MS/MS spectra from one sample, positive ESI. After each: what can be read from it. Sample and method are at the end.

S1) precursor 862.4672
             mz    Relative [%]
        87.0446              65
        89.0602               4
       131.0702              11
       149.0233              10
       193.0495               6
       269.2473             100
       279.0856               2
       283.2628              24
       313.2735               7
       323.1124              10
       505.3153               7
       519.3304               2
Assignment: Small ions: 131.0702 C6H11O3+, 87.0446 C4H7O2+. RT = 7.5 min

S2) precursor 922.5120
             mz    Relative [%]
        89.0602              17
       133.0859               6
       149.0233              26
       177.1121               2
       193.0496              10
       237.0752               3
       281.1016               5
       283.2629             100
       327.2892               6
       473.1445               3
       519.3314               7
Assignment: Small ions: 133.0859 C6H13O3+, 89.0602 C4H9O2+. Possible markers: 89.0602 (polyethylene glycol unit). RT = 7.5 min

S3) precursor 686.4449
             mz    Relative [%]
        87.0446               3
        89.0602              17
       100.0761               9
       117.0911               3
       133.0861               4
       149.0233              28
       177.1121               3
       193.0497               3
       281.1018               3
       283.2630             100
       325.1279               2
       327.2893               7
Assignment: Small ions: 100.0761 C5H10NO+, 89.0602 C4H9O2+. Possible markers: 89.0602 (polyethylene glycol unit). Formula candidates: C36H64NO11+ (score 0.23, explains 98%). RT = 7.5 min

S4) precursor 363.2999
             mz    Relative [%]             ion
        87.0445               7       C4H7O2+
        90.9771               2
       121.0762             100       C7H9N2+
       135.0916              17      C8H11N2+
       139.0865              39     C7H11N2O+
       153.1021               4
       363.3006              31     precursor
Assignment: Likely formula C22H38N2O2 ([M+H]+, ion C22H39N2O2+). Estimated probability 0.73. RT = 7.7 min

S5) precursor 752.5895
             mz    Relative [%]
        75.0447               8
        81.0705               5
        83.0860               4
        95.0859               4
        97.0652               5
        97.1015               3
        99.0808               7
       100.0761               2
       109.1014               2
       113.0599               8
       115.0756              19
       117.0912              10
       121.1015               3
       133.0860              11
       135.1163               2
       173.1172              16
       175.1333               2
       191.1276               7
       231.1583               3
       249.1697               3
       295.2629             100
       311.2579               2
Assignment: Small ions: 133.0860 C6H13O3+, 117.0912 C6H13O2+, 115.0756 C6H11O2+, 113.0599 C6H9O2+, 99.0808 C6H11O+, 97.0652 C6H9O+, 75.0447 C3H7O2+. Formula candidates: C40H82NO11+ (score 0.31, explains 94%). RT = 7.9 min

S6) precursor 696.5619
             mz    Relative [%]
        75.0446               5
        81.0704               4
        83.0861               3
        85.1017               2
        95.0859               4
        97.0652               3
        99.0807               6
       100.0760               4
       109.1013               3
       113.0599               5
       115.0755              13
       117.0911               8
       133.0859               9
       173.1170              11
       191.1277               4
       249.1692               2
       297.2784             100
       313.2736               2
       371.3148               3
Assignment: Formula candidates: C37H78NO10+ (score 0.76, explains 100%). The first would be C37H74O10 as [M+NH4]+. If C37H78NO10+: fragment formulas: 297.2784 C19H37O2+, 191.1277 C9H19O4+, 173.1170 C9H17O3+, 117.0911 C6H13O2+, 115.0755 C6H11O2+, 113.0599 C6H9O2+, 99.0807 C6H11O+, 95.0859 C7H11+, 75.0446 C3H7O2+. RT = 8.3 min

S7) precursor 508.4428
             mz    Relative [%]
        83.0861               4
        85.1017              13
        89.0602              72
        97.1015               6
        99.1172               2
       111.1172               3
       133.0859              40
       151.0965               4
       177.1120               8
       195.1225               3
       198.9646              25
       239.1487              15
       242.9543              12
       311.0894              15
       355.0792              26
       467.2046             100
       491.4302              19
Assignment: Small ions: 133.0859 C6H13O3+, 97.1015 C7H13+, 89.0602 C4H9O2+, 85.1017 C6H13+. Possible markers: 133.0859 (polyethylene glycol unit), 89.0602 (polyethylene glycol unit). RT = 8.3 min

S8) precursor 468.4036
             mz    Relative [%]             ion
        79.0547              12         C6H7+
        81.0704              25         C6H9+
        83.0860              14        C6H11+
        93.0703              26         C7H9+
        95.0859              20        C7H11+
       107.0858              35        C8H11+
       109.1014              14        C8H13+
       121.1013              19        C9H13+
       123.1169              34        C9H15+
       125.0598              15       C7H9O2+
       131.0856              12       C10H11+
       135.0804              14       C9H11O+
       135.1166              10       C10H15+
       139.0752              16      C8H11O2+
       147.1167               8       C11H15+
       149.0961              10      C10H13O+
       149.1324              51       C11H17+
       153.0909              13      C9H13O2+
       163.1479              85       C12H19+
       173.1323              25       C13H17+
       191.1428             100      C13H19O+
       209.1534              58     C13H21O2+
Assignment: Likely formula C28H50O4 ([M+NH4]+, ion C28H54NO4+). Estimated probability 0.81. RT = 8.5 min

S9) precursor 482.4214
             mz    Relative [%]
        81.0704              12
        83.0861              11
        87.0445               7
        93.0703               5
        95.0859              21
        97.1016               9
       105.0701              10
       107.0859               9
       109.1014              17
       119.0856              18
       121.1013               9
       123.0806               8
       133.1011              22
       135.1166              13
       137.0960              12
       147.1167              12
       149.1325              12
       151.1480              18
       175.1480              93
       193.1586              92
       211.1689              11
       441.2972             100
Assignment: Small ions: 151.1480 C11H19+, 149.1325 C11H17+, 147.1167 C11H15+, 137.0960 C9H13O+, 135.1166 C10H15+, 133.1011 C10H13+, 123.0806 C8H11O+, 121.1013 C9H13+, 119.0856 C9H11+, 109.1014 C8H13+, 107.0859 C8H11+, 105.0701 C8H9+, 97.1016 C7H13+, 95.0859 C7H11+, 93.0703 C7H9+, 87.0445 C4H7O2+, 83.0861 C6H11+, 81.0704 C6H9+. RT = 8.5 min

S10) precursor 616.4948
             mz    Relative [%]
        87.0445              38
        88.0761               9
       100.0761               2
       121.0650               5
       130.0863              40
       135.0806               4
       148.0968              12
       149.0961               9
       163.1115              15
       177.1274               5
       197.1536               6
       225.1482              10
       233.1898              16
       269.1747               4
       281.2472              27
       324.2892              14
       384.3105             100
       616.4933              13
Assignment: Formula candidates: C38H66NO5+ (score 0.58, explains 100%). If C38H66NO5+: main product ions: 384.3105 C22H42NO4+, 324.2892 C20H38NO2+, 281.2472 C18H33O2+, 233.1898 C16H25O+, 225.1482 C13H21O3+, 197.1536 C12H21O2+, 177.1274 C12H17O+, 163.1115 C11H15O+, 149.0961 C10H13O+, 135.0806 C9H11O+, 121.0650 C8H9O+, 87.0445 C4H7O2+. RT = 8.6 min

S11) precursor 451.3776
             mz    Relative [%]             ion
        79.0547              18         C6H7+
        81.0704              36         C6H9+
        83.0859              23        C6H11+
        85.1017              54        C6H13+
        86.1049              14
        93.0703              38         C7H9+
        95.0859              30        C7H11+
       107.0858              53        C8H11+
       109.1015              17        C8H13+
       121.1013              27        C9H13+
       123.1169              44        C9H15+
       125.0598              15       C7H9O2+
       131.0853              16       C10H11+
       135.0806              23       C9H11O+
       139.0753              21      C8H11O2+
       149.0233              40
       149.1324              55       C11H17+
       150.0269              17
       163.1479              96       C12H19+
       173.1325              29       C13H17+
       191.1428             100      C13H19O+
       209.1534              40     C13H21O2+
Assignment: Best ion formula, uncertain: C28H51O4+. Estimated probability 0.88. RT = 8.6 min

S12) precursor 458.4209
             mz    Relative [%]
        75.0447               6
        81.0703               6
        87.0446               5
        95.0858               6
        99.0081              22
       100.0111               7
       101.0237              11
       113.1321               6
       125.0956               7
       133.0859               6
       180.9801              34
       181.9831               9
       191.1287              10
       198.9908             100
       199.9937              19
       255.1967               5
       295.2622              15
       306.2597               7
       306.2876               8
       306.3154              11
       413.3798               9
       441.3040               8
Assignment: Small ions: 133.0859 C6H13O3+, 113.1321 C8H17+, 101.0237 C4H5O3+, 99.0081 C4H3O3+, 95.0858 C7H11+, 87.0446 C4H7O2+, 81.0703 C6H9+, 75.0447 C3H7O2+. RT = 8.6 min

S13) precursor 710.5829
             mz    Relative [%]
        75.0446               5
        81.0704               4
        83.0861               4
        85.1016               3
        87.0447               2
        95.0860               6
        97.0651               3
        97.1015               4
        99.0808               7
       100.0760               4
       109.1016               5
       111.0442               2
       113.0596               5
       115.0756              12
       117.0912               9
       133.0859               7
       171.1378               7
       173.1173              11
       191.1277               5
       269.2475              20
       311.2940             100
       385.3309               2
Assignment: Small ions: 173.1173 C9H17O3+, 133.0859 C6H13O3+, 117.0912 C6H13O2+, 115.0756 C6H11O2+, 99.0808 C6H11O+, 95.0860 C7H11+. Formula candidates: C42H81NO5P+ (score 0.18, explains 100%). RT = 8.7 min

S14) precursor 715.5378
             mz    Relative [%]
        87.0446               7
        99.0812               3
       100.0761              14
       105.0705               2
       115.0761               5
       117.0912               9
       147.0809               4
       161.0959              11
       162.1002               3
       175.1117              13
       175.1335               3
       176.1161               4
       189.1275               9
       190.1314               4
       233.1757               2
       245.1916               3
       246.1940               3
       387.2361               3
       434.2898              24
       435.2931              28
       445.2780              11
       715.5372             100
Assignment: Small ions: 117.0912 C6H13O2+, 115.0761 C6H11O2+, 105.0705 C8H9+, 100.0761 C5H10NO+, 99.0812 C6H11O+, 87.0446 C4H7O2+. RT = 8.7 min

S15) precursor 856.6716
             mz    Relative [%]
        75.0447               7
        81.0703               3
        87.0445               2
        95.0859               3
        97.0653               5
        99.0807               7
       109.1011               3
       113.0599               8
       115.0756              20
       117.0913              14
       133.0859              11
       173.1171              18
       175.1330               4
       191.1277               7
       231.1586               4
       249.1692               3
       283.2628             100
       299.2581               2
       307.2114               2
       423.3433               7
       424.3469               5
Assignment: Small ions: 133.0859 C6H13O3+, 117.0913 C6H13O2+, 115.0756 C6H11O2+, 113.0599 C6H9O2+, 99.0807 C6H11O+, 97.0653 C6H9O+, 75.0447 C3H7O2+. RT = 8.7 min

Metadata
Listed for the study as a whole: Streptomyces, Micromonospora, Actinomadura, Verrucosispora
Instrument: Q Exactive
Preparation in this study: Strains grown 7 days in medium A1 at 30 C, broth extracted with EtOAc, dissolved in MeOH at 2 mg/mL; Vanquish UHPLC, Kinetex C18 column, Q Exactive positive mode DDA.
Strain: PTE-006
Material: bacterial culture crude extract
Extract: ethyl acetate
Method: Q Exactive, C18, positive mode
Medium: medium A1
Time: 7 days
Title: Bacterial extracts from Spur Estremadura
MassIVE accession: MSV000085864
